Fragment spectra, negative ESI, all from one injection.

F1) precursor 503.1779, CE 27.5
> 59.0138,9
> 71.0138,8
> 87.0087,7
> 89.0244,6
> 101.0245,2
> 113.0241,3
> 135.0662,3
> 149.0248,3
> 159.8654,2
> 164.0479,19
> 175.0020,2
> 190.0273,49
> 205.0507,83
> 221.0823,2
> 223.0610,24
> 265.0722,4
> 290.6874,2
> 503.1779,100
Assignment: Tentatively COc1cc(C=CC(=O)OCC2OC(OCC(O)C(C)(O)CO)C(O)C(O)C2O)cc(OC)c1O or a related isomer (C22H32O13, [M-H]-). Class: Fatty Acyls.
Possible structures for C22H32O13 [M-H]- (probability): 8% COc1cc(C=CC(=O)OCC2OC(OCC(O)C(C)(O)CO)C(O)C(O)C2O)cc(OC)c1O; 6% COc1cc(C=CC(=O)OCC2OC(OCC(C)(O)C(O)CO)C(O)C(O)C2O)cc(OC)c1O; 86% something else
Peak formulas, by exact mass: 59.0138 C2H3O2-; 71.0138 C3H3O2-; 87.0087 C3H3O3-; 89.0244 C3H5O3-; 164.0479 C9H8O3-•; 190.0273 C10H6O4-•; 205.0507 C11H9O4-; 223.0610 C11H11O5-; 265.0722 C13H13O6-; 503.1779 C22H31O13- (precursor)

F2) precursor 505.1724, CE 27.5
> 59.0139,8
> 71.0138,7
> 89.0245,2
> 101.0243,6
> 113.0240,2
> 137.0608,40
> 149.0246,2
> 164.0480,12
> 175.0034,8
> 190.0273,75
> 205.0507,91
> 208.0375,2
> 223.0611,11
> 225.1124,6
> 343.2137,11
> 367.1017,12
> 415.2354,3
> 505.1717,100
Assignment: Tentatively COc1cc(C=CC(=O)OCC2OC(OCCc3ccc(O)cc3)C(O)C(O)C2O)cc(OC)c1O or a related isomer (C25H30O11, [M-H]-).
Possible structures for C25H30O11 [M-H]- (probability): 56% COc1cc(C=CC(=O)OCC2OC(OCCc3ccc(O)cc3)C(O)C(O)C2O)cc(OC)c1O; 44% something else
Peak formulas, by exact mass: 59.0139 C2H3O2-; 71.0138 C3H3O2-; 101.0243 C4H5O3-; 137.0608 C8H9O2-; 164.0480 C9H8O3-•; 190.0273 C10H6O4-•; 205.0507 C11H9O4-; 223.0611 C11H11O5-; 225.1124 C12H17O4-; 505.1717 C25H29O11- (precursor)

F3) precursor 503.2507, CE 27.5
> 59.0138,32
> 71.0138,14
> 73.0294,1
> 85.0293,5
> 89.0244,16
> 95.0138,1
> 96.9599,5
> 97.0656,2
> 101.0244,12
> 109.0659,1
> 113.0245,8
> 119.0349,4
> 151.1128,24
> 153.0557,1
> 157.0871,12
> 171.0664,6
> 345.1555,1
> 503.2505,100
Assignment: Likely formula C24H40O11 ([M-H]-, ion C24H39O11-).
Possible structures for C24H40O11 [M-H]- (probability): 14% CC1=CC(=O)CC(C)(C)C1CCC(C)OC1OC(COC2OCC(O)C(O)C2O)C(O)C(O)C1O; 8% OCC1OC(OC2C(CO)OC(OCCCCCCC3C=CCC=C3)C(O)C2O)C(O)C(O)C1O; 6% CC1=CC(=O)CC(C)(C)C1CCC(C)OC1OC(CO)C(O)C(O)C1OC1OCC(O)(CO)C1O; 72% something else
Peak formulas, by exact mass: 59.0138 C2H3O2-; 71.0138 C3H3O2-; 73.0294 C3H5O2-; 85.0293 C4H5O2-; 89.0244 C3H5O3-; 97.0656 C6H9O-; 101.0244 C4H5O3-; 109.0659 C7H9O-; 113.0245 C5H5O3-; 119.0349 C4H7O4-; 151.1128 C10H15O-; 157.0871 C8H13O3-; 171.0664 C8H11O4-; 345.1555 C16H25O8-; 503.2505 C24H39O11- (precursor)

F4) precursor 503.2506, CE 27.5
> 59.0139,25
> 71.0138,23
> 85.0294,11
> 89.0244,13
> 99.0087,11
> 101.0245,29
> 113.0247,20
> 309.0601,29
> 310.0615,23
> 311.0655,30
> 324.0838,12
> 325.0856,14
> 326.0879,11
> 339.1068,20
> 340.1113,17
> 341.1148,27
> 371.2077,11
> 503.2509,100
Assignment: Ion formula probably C24H39O11-.

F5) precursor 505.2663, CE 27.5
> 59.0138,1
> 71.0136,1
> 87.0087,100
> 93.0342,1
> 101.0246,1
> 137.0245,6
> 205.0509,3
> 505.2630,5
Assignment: Ion formula probably C24H41O11-.
Peak formulas, by exact mass: 87.0087 C3H3O3-; 137.0245 C7H5O3-; 505.2630 C24H41O11- (precursor)

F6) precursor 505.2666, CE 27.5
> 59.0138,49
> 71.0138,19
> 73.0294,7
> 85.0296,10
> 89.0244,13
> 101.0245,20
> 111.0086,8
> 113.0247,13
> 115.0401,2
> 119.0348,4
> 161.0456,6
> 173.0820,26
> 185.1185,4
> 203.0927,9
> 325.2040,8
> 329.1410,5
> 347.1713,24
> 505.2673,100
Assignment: Likely formula C24H42O11 ([M-H]-, ion C24H41O11-).
Peak formulas, by exact mass: 59.0138 C2H3O2-; 71.0138 C3H3O2-; 73.0294 C3H5O2-; 85.0296 C4H5O2-; 89.0244 C3H5O3-; 101.0245 C4H5O3-; 111.0086 C5H3O3-; 113.0247 C5H5O3-; 115.0401 C5H7O3-; 119.0348 C4H7O4-; 161.0456 C6H9O5-; 173.0820 C8H13O4-; 185.1185 C10H17O3-; 203.0927 C9H15O5-; 347.1713 C16H27O8-; 505.2673 C24H41O11- (precursor)

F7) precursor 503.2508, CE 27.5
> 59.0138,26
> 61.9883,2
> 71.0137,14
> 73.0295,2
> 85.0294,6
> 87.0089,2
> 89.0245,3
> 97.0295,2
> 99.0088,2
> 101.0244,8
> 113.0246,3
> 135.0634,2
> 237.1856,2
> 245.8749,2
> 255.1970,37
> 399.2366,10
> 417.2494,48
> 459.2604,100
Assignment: Ion formula probably C24H39O11-.
Peak formulas, by exact mass: 59.0138 C2H3O2-; 71.0137 C3H3O2-; 85.0294 C4H5O2-; 101.0244 C4H5O3-; 255.1970 C15H27O3-; 417.2494 C21H37O8- (loss of C3H2O3); 459.2604 C23H39O9- (loss of CO2)

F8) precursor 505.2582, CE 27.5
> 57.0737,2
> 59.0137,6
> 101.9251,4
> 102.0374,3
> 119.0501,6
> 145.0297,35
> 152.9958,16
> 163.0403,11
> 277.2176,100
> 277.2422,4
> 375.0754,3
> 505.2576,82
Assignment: A weak lead: LPG 18:3, C24H43O9P, [M-H]-.
Peak formulas, by exact mass: 59.0137 C2H3O2-; 119.0501 C8H7O-; 145.0297 C9H5O2-; 152.9958 C3H6O5P-; 163.0403 C9H7O3-; 277.2176 C18H29O2-; 505.2576 C24H42O9P- (precursor)

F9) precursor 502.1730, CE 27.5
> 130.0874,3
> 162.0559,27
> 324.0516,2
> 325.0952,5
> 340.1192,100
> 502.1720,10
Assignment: Ranked ion formulas (unconfirmed): C25H28NO10- (100% of fragment height). If right, neutral C25H29NO10, [M-H]-. If C25H28NO10-: main product ions: 340.1192 C19H18NO5-, 162.0559 C9H8NO2-. Precursor loses C6H10O5 to 340.1192.

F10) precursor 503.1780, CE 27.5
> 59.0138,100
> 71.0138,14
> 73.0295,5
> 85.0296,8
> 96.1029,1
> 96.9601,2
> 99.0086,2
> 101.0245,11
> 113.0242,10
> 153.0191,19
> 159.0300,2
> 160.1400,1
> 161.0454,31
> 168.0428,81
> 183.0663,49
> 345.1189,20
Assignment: Ion formula probably C22H31O13-.
Peak formulas, by exact mass: 59.0138 C2H3O2-; 71.0138 C3H3O2-; 73.0295 C3H5O2-; 85.0296 C4H5O2-; 101.0245 C4H5O3-; 113.0242 C5H5O3-; 153.0191 C7H5O4-; 161.0454 C6H9O5-; 168.0428 C8H8O4-•; 183.0663 C9H11O4-; 345.1189 C15H21O9-

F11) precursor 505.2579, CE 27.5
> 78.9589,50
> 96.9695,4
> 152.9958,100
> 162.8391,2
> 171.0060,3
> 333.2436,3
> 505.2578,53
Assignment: Ranked ion formulas (unconfirmed): C24H42O9P- (94% of fragment height). If right, neutral C24H43O9P, [M-H]-. If C24H42O9P-: peaks explained: 152.9958 C3H6O5P-, 78.9589 O3P-.

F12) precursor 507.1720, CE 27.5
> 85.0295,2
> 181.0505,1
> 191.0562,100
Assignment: Ion formula probably C21H31O14-.
Peak formulas, by exact mass: 191.0562 C7H11O6-

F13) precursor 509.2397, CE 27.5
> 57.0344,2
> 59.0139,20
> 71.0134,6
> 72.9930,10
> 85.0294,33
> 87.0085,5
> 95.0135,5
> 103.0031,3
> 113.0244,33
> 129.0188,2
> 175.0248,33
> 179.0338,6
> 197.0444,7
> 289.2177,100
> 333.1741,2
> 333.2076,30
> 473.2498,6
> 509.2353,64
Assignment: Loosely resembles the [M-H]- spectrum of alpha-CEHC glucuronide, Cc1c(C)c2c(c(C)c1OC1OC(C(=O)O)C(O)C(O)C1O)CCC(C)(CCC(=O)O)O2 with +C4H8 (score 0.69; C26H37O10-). Precursor loses C6H8O6 to 333.2076. Fragments with one fitting formula: 113.0244 C5H5O3-, 87.0085 C3H3O3-, 85.0294 C4H5O2-, 72.9930 C2HO3-, 71.0134 C3H3O2-, 59.0139 C2H3O2-. Often a marker: 113.0244 (hexuronic acid or hexose fragment); isomers are possible.

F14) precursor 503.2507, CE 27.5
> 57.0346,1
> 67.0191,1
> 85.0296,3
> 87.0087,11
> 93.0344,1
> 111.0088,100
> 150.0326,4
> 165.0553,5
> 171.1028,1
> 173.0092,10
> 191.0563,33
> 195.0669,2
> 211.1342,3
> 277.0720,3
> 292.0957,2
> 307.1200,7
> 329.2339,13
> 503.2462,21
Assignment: Ranked ion formulas (unconfirmed): C25H35N4O7- (100% of fragment height). Fragments with one fitting formula: 111.0088 C5H3O3-, 87.0087 C3H3O3-.

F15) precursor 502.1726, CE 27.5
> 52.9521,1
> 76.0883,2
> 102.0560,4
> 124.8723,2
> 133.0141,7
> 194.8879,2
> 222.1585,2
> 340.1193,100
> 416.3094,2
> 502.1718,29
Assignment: Precursor loses C6H10O5 to 340.1193.

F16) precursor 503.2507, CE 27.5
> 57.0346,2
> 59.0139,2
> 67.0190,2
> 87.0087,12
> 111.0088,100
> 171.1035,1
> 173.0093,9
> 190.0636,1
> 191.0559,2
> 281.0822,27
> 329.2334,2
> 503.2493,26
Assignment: Ranked ion formulas (unconfirmed): C25H35N4O7- (100% of fragment height). Fragments with one fitting formula: 111.0088 C5H3O3-, 87.0087 C3H3O3-.

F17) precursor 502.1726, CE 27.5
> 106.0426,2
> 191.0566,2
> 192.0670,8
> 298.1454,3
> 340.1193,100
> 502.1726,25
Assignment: Likely formula C25H29NO10 ([M-H]-, ion C25H28NO10-).
Peak formulas, by exact mass: 192.0670 C10H10NO3-; 340.1193 C19H18NO5-; 502.1726 C25H28NO10- (precursor)

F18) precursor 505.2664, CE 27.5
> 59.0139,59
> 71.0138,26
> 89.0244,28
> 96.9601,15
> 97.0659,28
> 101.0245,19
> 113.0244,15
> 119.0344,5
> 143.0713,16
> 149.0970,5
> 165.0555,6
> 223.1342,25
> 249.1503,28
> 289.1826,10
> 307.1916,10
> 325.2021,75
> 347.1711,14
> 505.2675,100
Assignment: Ion formula probably C24H41O11-.
Peak formulas, by exact mass: 59.0139 C2H3O2-; 71.0138 C3H3O2-; 89.0244 C3H5O3-; 97.0659 C6H9O-; 101.0245 C4H5O3-; 113.0244 C5H5O3-; 119.0344 C4H7O4-; 143.0713 C7H11O3-; 149.0970 C10H13O-; 165.0555 C9H9O3-; 223.1342 C13H19O3-; 249.1503 C15H21O3-; 307.1916 C18H27O4-; 325.2021 C18H29O5-; 347.1711 C16H27O8-; 505.2675 C24H41O11- (precursor)

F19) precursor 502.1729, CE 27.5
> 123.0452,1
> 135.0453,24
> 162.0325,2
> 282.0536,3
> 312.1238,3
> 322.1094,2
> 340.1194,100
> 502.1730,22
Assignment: Ranked ion formulas (unconfirmed): C25H28NO10- (100% of fragment height). If right, neutral C25H29NO10, [M-H]-. If C25H28NO10-: main product ions: 340.1194 C19H18NO5-, 135.0453 C8H7O2-. Precursor loses C6H10O5 to 340.1194.

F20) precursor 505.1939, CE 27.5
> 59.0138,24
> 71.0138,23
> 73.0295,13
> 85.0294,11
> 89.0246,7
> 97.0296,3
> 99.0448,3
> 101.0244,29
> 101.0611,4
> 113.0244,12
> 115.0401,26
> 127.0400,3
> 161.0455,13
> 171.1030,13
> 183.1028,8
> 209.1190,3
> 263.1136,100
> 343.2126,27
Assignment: Ranked ion formulas (unconfirmed): C22H33O13- (98% of fragment height); C23H29N4O9- (93% of fragment height). If C22H33O13-: peaks explained: 343.2126 C18H31O6-, 263.1136 C11H19O7-, 183.1028 C10H15O3-, 171.1030 C9H15O3-, 161.0455 C6H9O5-, 115.0401 C5H7O3-, 113.0244 C5H5O3-, 101.0244 C4H5O3-, 89.0246 C3H5O3-, 85.0294 C4H5O2-, 73.0295 C3H5O2-, 71.0138 C3H3O2-, 59.0138 C2H3O2-.

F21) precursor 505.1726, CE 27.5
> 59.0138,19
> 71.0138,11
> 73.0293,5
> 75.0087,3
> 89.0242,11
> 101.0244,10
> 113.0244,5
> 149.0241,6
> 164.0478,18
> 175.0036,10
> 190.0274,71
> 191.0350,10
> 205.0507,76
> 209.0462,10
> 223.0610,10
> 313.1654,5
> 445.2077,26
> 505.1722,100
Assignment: Tentatively COc1cc(C=CC(=O)OCC2OC(OCCc3ccc(O)cc3)C(O)C(O)C2O)cc(OC)c1O or a related isomer (C25H30O11, [M-H]-). Class: Cinnamic acids and derivatives.
Possible structures for C25H30O11 [M-H]- (probability): 58% COc1cc(C=CC(=O)OCC2OC(OCCc3ccc(O)cc3)C(O)C(O)C2O)cc(OC)c1O; 42% something else
Peak formulas, by exact mass: 59.0138 C2H3O2-; 71.0138 C3H3O2-; 73.0293 C3H5O2-; 89.0242 C3H5O3-; 101.0244 C4H5O3-; 113.0244 C5H5O3-; 149.0241 C8H5O3-; 164.0478 C9H8O3-•; 190.0274 C10H6O4-•; 191.0350 C10H7O4-; 205.0507 C11H9O4-; 209.0462 C10H9O5-; 223.0610 C11H11O5-; 505.1722 C25H29O11- (precursor)

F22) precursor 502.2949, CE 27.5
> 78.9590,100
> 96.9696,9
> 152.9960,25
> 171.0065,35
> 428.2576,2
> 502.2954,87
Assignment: Ranked ion formulas (unconfirmed): C25H45NO7P- (100% of fragment height). If right, neutral C25H46NO7P, [M-H]-. If C25H45NO7P-: assigned ions: 171.0065 C3H8O6P-, 152.9960 C3H6O5P-, 96.9696 H2O4P-, 78.9590 O3P-.

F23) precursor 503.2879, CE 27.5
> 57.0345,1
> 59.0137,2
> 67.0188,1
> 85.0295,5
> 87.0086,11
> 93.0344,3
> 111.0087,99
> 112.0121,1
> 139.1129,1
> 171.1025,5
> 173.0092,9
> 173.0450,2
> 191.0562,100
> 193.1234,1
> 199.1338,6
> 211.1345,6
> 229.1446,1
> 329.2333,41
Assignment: Fragments with one fitting formula: 111.0087 C5H3O3-, 87.0086 C3H3O3-.

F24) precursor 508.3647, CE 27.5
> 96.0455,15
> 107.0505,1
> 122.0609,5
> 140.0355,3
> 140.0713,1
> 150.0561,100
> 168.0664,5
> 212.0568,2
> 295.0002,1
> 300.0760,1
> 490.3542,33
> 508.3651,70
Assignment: Ion formula probably C29H50NO6-.
Peak formulas, by exact mass: 96.0455 C5H6NO-; 122.0609 C7H8NO-; 150.0561 C8H8NO2-; 168.0664 C8H10NO3-; 490.3542 C29H48NO5- (loss of H2O); 508.3651 C29H50NO6- (precursor)

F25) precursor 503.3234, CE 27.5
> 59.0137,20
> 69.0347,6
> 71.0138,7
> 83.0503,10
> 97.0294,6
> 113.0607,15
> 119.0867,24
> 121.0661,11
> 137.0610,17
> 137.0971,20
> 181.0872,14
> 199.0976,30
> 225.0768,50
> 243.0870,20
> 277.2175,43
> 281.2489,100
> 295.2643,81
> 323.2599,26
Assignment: Ion formula probably C26H47O9-.
Peak formulas, by exact mass: 59.0137 C2H3O2-; 69.0347 C4H5O-; 71.0138 C3H3O2-; 83.0503 C5H7O-; 97.0294 C5H5O2-; 113.0607 C6H9O2-; 119.0867 C9H11-; 121.0661 C8H9O-; 137.0610 C8H9O2-; 137.0971 C9H13O-; 181.0872 C10H13O3-; 199.0976 C10H15O4-; 225.0768 C11H13O5-; 243.0870 C11H15O6-; 277.2175 C18H29O2-; 281.2489 C18H33O2-; 295.2643 C19H35O2-; 323.2599 C20H35O3-

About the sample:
Species named by the depositors: Coptis chinensis
Instrument: Q Exactive
Title: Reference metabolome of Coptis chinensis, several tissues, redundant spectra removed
